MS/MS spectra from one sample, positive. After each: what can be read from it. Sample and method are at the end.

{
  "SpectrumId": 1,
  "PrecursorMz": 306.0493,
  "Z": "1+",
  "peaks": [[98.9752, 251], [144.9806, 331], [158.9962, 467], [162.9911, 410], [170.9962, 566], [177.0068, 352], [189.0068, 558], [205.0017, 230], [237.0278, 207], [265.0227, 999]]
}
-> Likely metal adduct ion. Estimated probability 0.81. Retention 18 s.

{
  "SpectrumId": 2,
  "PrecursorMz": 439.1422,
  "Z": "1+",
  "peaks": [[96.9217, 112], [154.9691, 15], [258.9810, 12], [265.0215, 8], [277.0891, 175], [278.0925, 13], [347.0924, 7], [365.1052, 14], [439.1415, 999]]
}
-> Ion C15H28NaO13+, likely [M+Na]+ of C15H28O13; structure open. Class: Glycerolipids. A better scan would help confirm this. Estimated probability 0.91. Retention 18 s.
Peak formulas, by exact mass: 277.0891 C9H18NaO8+ (C6H10O5 lost) | 365.1052 C12H22NaO11+ (C3H6O2 lost) | 439.1415 precursor

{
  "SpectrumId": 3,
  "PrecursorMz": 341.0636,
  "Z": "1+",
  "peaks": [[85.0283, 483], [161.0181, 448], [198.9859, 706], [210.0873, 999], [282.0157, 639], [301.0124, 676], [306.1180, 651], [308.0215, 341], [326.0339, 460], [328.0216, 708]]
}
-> By mass alone: 85.0283 C4H5O2+. Retention 19 s.

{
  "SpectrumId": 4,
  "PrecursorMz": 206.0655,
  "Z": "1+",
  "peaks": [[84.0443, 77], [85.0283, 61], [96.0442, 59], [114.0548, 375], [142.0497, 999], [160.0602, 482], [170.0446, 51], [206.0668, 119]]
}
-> Tentatively 2-(carboxymethylamino)pentanedioic acid, O=C(O)CCC(NCC(=O)O)C(=O)O (C7H11NO6, [M+H]+). Class: Carboxylic acids and derivatives. Estimated probability 0.55. Retention 19 s.
Peak formulas, by exact mass: 84.0443 C4H6NO+ (C3H6O5 lost) | 85.0283 C4H5O2+ (C3H7NO4 lost) | 96.0442 C5H6NO+ (C2H6O5 lost) | 114.0548 C5H8NO2+ (C2H4O4 lost) | 142.0497 C6H8NO3+ (CH2O2 + H2O lost) | 160.0602 C6H10NO4+ (CH2O2 lost) | 170.0446 C7H8NO4+ (2 H2O lost) | 206.0668 precursor
Candidates for C7H11NO6 [M+H]+, with the chance of each: 2-(carboxymethylamino)pentanedioic acid, O=C(O)CCC(NCC(=O)O)C(=O)O, p=0.55 | not listed, p=0.45

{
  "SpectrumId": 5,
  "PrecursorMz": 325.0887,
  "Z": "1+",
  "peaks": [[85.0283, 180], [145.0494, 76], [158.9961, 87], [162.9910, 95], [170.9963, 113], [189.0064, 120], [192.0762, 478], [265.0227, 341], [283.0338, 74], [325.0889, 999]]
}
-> Best ion formula, uncertain: C13H18NaO8+. A better scan would help confirm this. Retention 19 s.

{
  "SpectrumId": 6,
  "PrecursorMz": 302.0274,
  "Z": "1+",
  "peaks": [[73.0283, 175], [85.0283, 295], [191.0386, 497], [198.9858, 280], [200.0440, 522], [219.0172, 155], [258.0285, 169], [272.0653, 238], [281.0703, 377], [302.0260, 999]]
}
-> By mass alone: 85.0283 C4H5O2+, 73.0283 C3H5O2+. Retention 20 s.

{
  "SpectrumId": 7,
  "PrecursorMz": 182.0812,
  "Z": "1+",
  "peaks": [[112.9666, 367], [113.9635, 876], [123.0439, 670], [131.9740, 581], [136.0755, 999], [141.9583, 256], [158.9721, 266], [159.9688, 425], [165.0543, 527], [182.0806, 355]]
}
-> Likely Tyrosine, NC(Cc1ccc(O)cc1)C(=O)O (C9H11NO3, [M+H]+). Much of the strong signal is not assigned to this ion. Retention 21 s.

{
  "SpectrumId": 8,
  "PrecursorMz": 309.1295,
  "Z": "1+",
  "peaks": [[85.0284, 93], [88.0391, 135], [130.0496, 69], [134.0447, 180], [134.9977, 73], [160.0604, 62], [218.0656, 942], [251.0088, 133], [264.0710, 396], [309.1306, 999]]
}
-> [M+H]+ of C11H20N2O8; a weak lead is NC(=O)CCC(NCC(=O)C(O)C(O)C(O)CO)C(=O)O or something close to it. Class: Carboxylic acids and derivatives. A better scan would help confirm this. Estimated probability 0.50. Retention 22 s.
Peak formulas, by exact mass: 85.0284 C4H5O2+ | 88.0391 C3H6NO2+ | 130.0496 C5H8NO3+ (C6H13NO5 lost) | 134.0447 C4H8NO4+ (C7H13NO4 lost) | 160.0604 C6H10NO4+ (C5H11NO4 lost) | 218.0656 C8H12NO6+ (C3H9NO2 lost) | 264.0710 C9H14NO8+ (C2H7N lost) | 309.1306 precursor
Candidates for C11H20N2O8 [M+H]+, with the chance of each: NC(=O)CCC(NCC(=O)C(O)C(O)C(O)CO)C(=O)O, p=0.36 | not listed, p=0.64

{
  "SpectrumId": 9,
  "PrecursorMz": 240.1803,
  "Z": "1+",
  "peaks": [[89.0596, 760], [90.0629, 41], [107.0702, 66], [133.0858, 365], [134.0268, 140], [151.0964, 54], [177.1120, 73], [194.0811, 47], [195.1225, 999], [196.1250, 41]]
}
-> Likely 3,6,9,12-Tetraoxatetradecan-1-ol, CCOCCOCCOCCOCCO (C10H22O5, [M+NH4]+). Class: Organooxygen compounds. Estimated probability 0.71. Retention 23 s.
Peak formulas, by exact mass: 89.0596 C4H9O2+ (C6H17NO3 lost) | 107.0702 C4H11O3+ (*OCCOCCO) | 151.0964 C6H15O4+ (*OCCOCCOCCO) | 177.1120 C8H17O4+ (C2H9NO lost) | 195.1225 C8H19O5+ (C2H7N lost)
Candidates for C10H22O5 [M+NH4]+, with the chance of each: 3,6,9,12-Tetraoxatetradecan-1-ol, CCOCCOCCOCCOCCO, p=0.71 | not listed, p=0.29

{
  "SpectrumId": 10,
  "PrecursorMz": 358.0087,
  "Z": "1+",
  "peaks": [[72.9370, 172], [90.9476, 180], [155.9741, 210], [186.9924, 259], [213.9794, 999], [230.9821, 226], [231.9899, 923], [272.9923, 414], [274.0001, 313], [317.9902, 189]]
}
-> Likely iron adduct ion: FeC11H14N2O8+. Estimated probability 0.85. Retention 24 s.

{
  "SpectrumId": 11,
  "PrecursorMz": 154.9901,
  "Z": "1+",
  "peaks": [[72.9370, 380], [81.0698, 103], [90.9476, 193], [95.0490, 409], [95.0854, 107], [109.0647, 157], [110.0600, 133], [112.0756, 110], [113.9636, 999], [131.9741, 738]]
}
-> Likely iron adduct ion: FeC4H7N2O+. Estimated probability 0.89. Retention 25 s.

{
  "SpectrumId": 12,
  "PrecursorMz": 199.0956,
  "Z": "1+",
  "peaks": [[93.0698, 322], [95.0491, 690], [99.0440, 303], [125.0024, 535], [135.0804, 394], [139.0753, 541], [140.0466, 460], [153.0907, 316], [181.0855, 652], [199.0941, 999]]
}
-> Mass differences fit H2O to 181.0855, CH2O2 to 153.0907, C2H4O2 to 139.0753, CH2O2 + H2O to 135.0804. By mass alone: 139.0753 C8H11O2+, 135.0804 C9H11O+, 99.0440 C5H7O2+, 95.0491 C6H7O+, 93.0698 C7H9+. Retention 26 s.

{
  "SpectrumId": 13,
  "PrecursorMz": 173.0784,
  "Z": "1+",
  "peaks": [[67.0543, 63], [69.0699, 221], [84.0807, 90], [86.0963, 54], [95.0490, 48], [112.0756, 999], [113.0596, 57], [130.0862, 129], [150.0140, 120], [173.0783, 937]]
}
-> Best ion formula, uncertain: C6H14NaO4+. This spectrum alone may not be enough to confirm it. Much of the strong signal is not assigned to this ion. Retention 27 s.

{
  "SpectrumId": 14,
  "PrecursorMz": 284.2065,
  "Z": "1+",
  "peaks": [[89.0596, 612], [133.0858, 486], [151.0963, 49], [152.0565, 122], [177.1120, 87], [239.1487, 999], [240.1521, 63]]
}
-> Tentatively 3,6,9,12,15-Pentaoxaheptadecan-1-ol, CCOCCOCCOCCOCCOCCO (C12H26O6, [M+NH4]+). Class: Organooxygen compounds. Estimated probability 0.55. Retention 28 s.
Peak formulas, by exact mass: 89.0596 C4H9O2+ (C8H21NO4 lost) | 151.0963 C6H15O4+ (C6H15NO2 lost) | 239.1487 C10H23O6+ (C2H7N lost)
Candidates for C12H26O6 [M+NH4]+, with the chance of each: 3,6,9,12,15-Pentaoxaheptadecan-1-ol, CCOCCOCCOCCOCCOCCO, p=0.55 | not listed, p=0.45

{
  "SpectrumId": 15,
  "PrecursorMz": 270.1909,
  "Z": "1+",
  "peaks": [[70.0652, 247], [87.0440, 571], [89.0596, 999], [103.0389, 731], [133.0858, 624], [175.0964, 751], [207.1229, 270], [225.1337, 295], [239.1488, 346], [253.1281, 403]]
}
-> Best ion formula, uncertain: C11H28NO6+. Another ion of the same compound would help confirm this. Estimated probability 0.69. Retention 28 s.
Peak formulas, by exact mass: 87.0440 C4H7O2+ (C7H21NO4 lost) | 89.0596 C4H9O2+ (C7H19NO4 lost) | 103.0389 C4H7O3+ (C7H21NO3 lost) | 175.0964 C8H15O4+ (C3H13NO2 lost) | 207.1229 C9H19O5+ (C2H9NO lost) | 225.1337 C9H21O6+ (C2H7N lost) | 239.1488 C10H23O6+ (CH5N lost)

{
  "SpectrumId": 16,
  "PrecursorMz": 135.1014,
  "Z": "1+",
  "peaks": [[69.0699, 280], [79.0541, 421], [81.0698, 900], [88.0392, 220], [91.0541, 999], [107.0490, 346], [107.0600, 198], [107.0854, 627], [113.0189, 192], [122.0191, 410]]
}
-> Ion C6H15O3+, likely [M+H]+ of C6H14O3; structure open. Retention 28 s.

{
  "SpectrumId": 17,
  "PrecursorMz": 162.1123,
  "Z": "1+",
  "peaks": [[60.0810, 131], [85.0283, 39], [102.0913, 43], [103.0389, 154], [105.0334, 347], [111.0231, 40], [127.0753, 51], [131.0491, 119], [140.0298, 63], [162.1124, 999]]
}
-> Ion formula C7H16NO3+; adduct and structure open. Retention 28 s.

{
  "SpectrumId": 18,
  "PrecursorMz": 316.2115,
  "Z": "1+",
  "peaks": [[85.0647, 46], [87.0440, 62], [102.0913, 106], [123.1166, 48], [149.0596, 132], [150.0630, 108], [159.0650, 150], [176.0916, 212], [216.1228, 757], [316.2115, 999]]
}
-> Tentatively COC(=O)CCC(=O)OCCN1C(C)(C)CC(O)CC1(C)C (C16H29NO5, [M+H]+). Estimated probability 0.63. Retention 29 s.
Peak formulas, by exact mass: 85.0647 C5H9O+ | 87.0440 C4H7O2+ | 102.0913 C5H12NO+ | 123.1166 C9H15+ (C7H15NO5 lost) | 149.0596 C9H9O2+ (C7H21NO3 lost) | 159.0650 C7H11O4+ (C9H19NO lost) | 176.0916 C7H14NO4+ (C9H16O lost) | 216.1228 C10H18NO4+ (C6H12O lost) | 316.2115 precursor
Candidates for C16H29NO5 [M+H]+, with the chance of each: COC(=O)CCC(=O)OCCN1C(C)(C)CC(O)CC1(C)C, p=0.63 | C=C(CC(=O)OC)OOCCN1C(C)(C)CC(O)CC1(C)C, p=0.06 | COC(=O)CCC(=O)OCCN1C(C)(C)CCC(O)C1(C)C, p=0.03 | not listed, p=0.28

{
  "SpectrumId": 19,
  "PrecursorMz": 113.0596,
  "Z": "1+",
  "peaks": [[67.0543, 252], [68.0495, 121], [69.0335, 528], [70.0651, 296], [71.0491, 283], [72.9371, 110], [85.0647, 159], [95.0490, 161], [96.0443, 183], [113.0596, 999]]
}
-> Mass differences fit H2O to 95.0490, CO to 85.0647, C2H2O to 71.0491, CH2O2 to 67.0543. By mass alone: 95.0490 C6H7O+, 85.0647 C5H9O+, 71.0491 C4H7O+, 69.0335 C4H5O+, 68.0495 C4H6N+, 67.0543 C5H7+. Retention 29 s.

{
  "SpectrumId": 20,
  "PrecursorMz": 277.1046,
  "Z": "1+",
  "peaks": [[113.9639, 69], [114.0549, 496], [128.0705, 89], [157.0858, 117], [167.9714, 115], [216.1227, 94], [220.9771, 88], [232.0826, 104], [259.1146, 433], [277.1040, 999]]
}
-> Ion formula C10H22KO6+; adduct and structure open. Another ion of the same compound would help confirm this. Retention 29 s.

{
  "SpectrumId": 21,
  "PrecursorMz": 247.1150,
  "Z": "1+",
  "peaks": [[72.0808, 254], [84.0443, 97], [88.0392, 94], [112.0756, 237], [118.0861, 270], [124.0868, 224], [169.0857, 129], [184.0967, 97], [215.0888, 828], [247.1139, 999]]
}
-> Mass differences fit CH4O to 215.0888. By mass alone: 124.0868 C6H10N3+, 118.0861 C5H12NO2+, 112.0756 C6H10NO+, 88.0392 C3H6NO2+, 84.0443 C4H6NO+, 72.0808 C4H10N+. Retention 29 s.

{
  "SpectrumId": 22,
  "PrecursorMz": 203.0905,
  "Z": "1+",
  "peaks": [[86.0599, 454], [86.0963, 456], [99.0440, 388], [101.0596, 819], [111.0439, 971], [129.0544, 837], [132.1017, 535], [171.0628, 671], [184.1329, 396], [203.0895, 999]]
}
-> By mass alone: 129.0544 C6H9O3+, 111.0439 C6H7O2+, 101.0596 C5H9O2+, 99.0440 C5H7O2+, 86.0599 C4H8NO+. Retention 30 s.

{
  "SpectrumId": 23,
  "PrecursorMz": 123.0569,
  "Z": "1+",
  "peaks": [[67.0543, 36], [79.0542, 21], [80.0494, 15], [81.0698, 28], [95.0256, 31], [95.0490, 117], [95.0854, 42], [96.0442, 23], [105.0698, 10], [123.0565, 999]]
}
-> Mass differences fit C2H4 to 95.0256. By mass alone: 96.0442 C5H6NO+, 95.0490 C6H7O+, 80.0494 C5H6N+, 79.0542 C6H7+, 67.0543 C5H7+. Retention 31 s.

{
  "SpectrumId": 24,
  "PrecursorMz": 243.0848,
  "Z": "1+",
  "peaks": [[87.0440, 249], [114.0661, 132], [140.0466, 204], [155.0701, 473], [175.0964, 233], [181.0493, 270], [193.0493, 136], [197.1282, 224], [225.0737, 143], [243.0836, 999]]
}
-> Mass differences fit H2O to 225.0737. By mass alone: 155.0701 C8H11O3+, 114.0661 C4H8N3O+, 87.0440 C4H7O2+. Retention 32 s.

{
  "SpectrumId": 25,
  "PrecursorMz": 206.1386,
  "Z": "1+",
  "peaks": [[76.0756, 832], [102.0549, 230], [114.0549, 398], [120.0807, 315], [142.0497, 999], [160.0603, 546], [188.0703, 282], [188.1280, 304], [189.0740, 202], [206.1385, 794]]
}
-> Ion formula C9H20NO4+; adduct and structure open. A better scan would help confirm this. Retention 32 s.

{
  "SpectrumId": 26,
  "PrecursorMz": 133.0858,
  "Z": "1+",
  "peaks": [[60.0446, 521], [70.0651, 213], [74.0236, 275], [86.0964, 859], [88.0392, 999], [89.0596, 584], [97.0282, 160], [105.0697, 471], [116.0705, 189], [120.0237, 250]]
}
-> By mass alone: 89.0596 C4H9O2+, 88.0392 C3H6NO2+, 74.0236 C2H4NO2+, 70.0651 C4H8N+, 60.0446 C2H6NO+. Commonly read as 89.0596 (polyethylene glycol unit), 70.0651 (proline immonium), though other structures fit. Retention 32 s.

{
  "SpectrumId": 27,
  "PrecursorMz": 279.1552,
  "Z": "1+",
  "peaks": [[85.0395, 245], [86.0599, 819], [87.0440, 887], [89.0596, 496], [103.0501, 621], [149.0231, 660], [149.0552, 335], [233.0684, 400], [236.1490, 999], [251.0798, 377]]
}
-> Mass differences fit HNCO to 236.1490. By mass alone: 103.0501 C3H7N2O2+, 89.0596 C4H9O2+, 87.0440 C4H7O2+, 86.0599 C4H8NO+, 85.0395 C3H5N2O+. Commonly read as 89.0596 (polyethylene glycol unit), though other structures fit. Formula candidates: C11H23N2O6+, score 0.08. Retention 33 s.

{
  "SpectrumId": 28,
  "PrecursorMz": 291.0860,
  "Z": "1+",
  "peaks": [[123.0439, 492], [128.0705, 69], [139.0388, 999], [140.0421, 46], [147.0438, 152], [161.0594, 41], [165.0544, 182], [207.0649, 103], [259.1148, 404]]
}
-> Likely epicatechin, Oc1cc(O)c2c(c1)OC(c1ccc(O)c(O)c1)C(O)C2 (C15H14O6, [M+H]+). Class: Flavonoids. Estimated probability 0.82. Retention 33 s.
Peak formulas, by exact mass: 123.0439 C7H7O2+ (C8H8O4 lost) | 139.0388 C7H7O3+ (C8H8O3 lost) | 147.0438 C9H7O2+ (C6H8O4 lost) | 161.0594 C10H9O2+ (C5H6O4 lost) | 165.0544 C9H9O3+ (C6H6O3 lost) | 207.0649 C11H11O4+ (C4H4O2 lost)
Candidates for C15H14O6 [M+H]+, with the chance of each: epicatechin, Oc1cc(O)c2c(c1)OC(c1ccc(O)c(O)c1)C(O)C2, p=0.82 | not listed, p=0.18

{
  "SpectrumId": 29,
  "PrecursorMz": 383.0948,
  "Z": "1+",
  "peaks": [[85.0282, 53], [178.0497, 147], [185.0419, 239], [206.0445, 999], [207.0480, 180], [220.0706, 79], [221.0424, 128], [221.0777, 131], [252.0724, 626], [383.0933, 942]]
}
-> Ion formula C15H20NaO10+; adduct and structure open. A better scan would help confirm this. Retention 34 s.

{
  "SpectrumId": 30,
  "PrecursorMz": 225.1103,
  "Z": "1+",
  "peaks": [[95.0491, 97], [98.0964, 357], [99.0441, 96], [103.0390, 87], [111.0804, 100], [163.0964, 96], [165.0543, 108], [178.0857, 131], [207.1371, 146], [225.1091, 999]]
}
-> Best ion formula, uncertain: C10H18NaO4+. Estimated probability 0.57. Retention 34 s.
Peak formulas, by exact mass: 95.0491 C6H7O+ (C4H11NaO3 lost) | 99.0441 C5H7O2+ (C5H11NaO2 lost) | 103.0390 C4H7O3+ (C6H11NaO lost) | 111.0804 C7H11O+ (C3H7NaO3 lost) | 163.0964 C7H15O4+ (C3H3Na lost) | 225.1091 precursor

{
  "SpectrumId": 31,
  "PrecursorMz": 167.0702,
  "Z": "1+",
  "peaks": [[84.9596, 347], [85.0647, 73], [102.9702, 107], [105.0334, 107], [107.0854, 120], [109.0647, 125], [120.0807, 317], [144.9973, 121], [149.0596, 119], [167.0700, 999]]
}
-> Mass differences fit H2O to 149.0596. By mass alone: 109.0647 C7H9O+, 107.0854 C8H11+, 85.0647 C5H9O+. Retention 35 s.

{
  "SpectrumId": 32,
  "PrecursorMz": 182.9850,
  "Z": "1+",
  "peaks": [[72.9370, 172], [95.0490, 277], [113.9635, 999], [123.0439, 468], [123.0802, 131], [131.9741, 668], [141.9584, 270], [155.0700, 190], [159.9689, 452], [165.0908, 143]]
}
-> Likely iron adduct ion: FeC5H7N2O2+. Estimated probability 0.88. Retention 36 s.

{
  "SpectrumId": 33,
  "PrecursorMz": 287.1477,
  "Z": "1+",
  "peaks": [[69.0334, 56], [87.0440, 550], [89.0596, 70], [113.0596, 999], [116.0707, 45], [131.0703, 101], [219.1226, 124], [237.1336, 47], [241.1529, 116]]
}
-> Tentatively C=C(C)C(=O)OCCOCCOCCOC(=O)C(=C)C (C14H22O6, [M+H]+). A better scan would help confirm this. Estimated probability 0.66. Retention 37 s.
Peak formulas, by exact mass: 69.0334 C4H5O+ | 87.0440 C4H7O2+ | 89.0596 C4H9O2+ (C10H14O4 lost) | 113.0596 C6H9O2+ (C8H14O4 lost) | 131.0703 C6H11O3+ (C8H12O3 lost) | 219.1226 C10H19O5+ (C4H4O lost) | 237.1336 C10H21O6+ (C4H2 lost)
Candidates for C14H22O6 [M+H]+, with the chance of each: C=C(C)C(=O)OCCOCCOCCOC(=O)C(=C)C, p=0.66 | not listed, p=0.34

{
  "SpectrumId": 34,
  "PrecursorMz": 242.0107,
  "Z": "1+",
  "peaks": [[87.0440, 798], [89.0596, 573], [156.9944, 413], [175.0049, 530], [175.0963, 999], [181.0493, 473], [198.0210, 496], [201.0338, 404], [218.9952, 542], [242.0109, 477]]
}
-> Likely iron adduct ion: FeC8H12NO4+. Estimated probability 0.80. Retention 38 s.

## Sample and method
Source given for the study: built environment
Instrument: Q Exactive
Study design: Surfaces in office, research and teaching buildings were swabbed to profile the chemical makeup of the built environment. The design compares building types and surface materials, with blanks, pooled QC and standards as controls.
Surface location: water_fountain
Method: C18 positive ESI Q Exactive Plus
Extract: 50% ethanol
Material: metal surface swab
Setting: office building
Data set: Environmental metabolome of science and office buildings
